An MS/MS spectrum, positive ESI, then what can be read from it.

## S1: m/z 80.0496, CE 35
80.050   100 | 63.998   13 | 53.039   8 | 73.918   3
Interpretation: Tentative composition C5H6N+. A better scan would help confirm this. RT = 6.2 min

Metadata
Source: Vibrio cholerae
MS platform: Thermo Fusion Orbitrap
Method: rp pos
Strain: N16961 background
Material: bacterial cells
Sample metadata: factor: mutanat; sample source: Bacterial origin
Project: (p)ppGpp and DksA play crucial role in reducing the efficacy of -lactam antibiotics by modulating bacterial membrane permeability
